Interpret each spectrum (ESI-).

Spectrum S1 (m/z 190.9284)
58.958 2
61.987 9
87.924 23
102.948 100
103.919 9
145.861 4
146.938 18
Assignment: Reads as inorganic or metal-containing ion. Retention time: 16.4 min. Energy setting: 30.

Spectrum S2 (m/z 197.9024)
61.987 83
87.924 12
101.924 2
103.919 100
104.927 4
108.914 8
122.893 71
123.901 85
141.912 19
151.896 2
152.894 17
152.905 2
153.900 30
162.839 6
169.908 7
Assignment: Reads as inorganic or metal-containing ion. Retention time: 16.4 min. Energy setting: 30.

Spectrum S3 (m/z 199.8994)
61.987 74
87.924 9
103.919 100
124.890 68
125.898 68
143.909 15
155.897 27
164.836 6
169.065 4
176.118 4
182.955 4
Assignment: Reads as inorganic or metal-containing ion. Retention time: 16.4 min. Energy setting: 30.

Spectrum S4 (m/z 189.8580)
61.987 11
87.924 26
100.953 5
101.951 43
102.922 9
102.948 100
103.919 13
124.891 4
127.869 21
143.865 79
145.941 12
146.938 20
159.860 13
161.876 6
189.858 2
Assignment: Reads as inorganic or metal-containing ion. The spectrum may be mixed. Retention time: 16.4 min. Energy setting: 30.

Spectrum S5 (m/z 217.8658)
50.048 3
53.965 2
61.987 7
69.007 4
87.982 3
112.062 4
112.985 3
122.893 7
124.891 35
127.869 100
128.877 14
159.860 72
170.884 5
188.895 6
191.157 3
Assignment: Reads as inorganic or metal-containing ion. Retention time: 16.4 min. Energy setting: 30.

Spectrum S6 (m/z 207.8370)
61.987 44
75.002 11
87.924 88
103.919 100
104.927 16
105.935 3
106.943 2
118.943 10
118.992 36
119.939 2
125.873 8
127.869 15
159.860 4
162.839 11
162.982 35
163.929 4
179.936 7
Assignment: Reads as inorganic or metal-containing ion. The spectrum may be mixed. Retention time: 16.4 min. Energy setting: 30.

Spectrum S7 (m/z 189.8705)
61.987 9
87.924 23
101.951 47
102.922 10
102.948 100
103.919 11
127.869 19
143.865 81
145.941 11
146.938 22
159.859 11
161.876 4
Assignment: Reads as inorganic or metal-containing ion. The spectrum may be mixed. Retention time: 16.4 min. Energy setting: 30.

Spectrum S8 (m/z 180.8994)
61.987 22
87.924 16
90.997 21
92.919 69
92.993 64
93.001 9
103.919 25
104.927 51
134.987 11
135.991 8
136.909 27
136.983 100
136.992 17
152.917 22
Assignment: Reads as inorganic or metal-containing ion. The spectrum may be mixed. Retention time: 16.4 min. Energy setting: 30.

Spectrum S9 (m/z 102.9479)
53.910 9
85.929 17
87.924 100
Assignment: Reads as inorganic or metal-containing ion. A better scan would help confirm this. Retention time: 16.4 min. Energy setting: 30.

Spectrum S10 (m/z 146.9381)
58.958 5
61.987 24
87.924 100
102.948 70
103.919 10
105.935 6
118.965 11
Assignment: Reads as inorganic or metal-containing ion. Retention time: 16.4 min. Energy setting: 30.

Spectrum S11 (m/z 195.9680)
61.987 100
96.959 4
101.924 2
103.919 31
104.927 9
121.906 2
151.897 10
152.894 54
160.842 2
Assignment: Reads as inorganic or metal-containing ion. Retention time: 16.4 min. Energy setting: 30.

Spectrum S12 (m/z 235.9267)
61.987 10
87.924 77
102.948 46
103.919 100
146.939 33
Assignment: Reads as inorganic or metal-containing ion. Retention time: 16.4 min. Energy setting: 30.

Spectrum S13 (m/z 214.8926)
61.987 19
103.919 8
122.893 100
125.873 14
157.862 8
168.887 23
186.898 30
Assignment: Reads as inorganic or metal-containing ion. The spectrum may be mixed. Retention time: 16.4 min. Energy setting: 30.

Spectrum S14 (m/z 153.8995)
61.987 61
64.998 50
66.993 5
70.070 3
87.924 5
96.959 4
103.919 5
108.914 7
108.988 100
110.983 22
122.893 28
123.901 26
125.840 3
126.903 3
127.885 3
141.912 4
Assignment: Reads as inorganic or metal-containing ion. Retention time: 16.4 min. Energy setting: 30.

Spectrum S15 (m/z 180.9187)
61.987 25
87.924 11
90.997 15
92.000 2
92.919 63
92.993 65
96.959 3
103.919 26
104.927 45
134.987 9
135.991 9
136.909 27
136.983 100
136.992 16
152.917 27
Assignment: Reads as inorganic or metal-containing ion. The spectrum may be mixed. Retention time: 16.4 min. Energy setting: 30.

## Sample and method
Source: Homo sapiens
MS platform: Thermo Q Exactive Orbitrap
Run details: method: negative mode, reversed phase; time: 24 h; material: cultured cells; strain: 5637 bladder cancer cell line; sample source: 5637 cells; treatment: Hypoxia plus glucose restriction
Study: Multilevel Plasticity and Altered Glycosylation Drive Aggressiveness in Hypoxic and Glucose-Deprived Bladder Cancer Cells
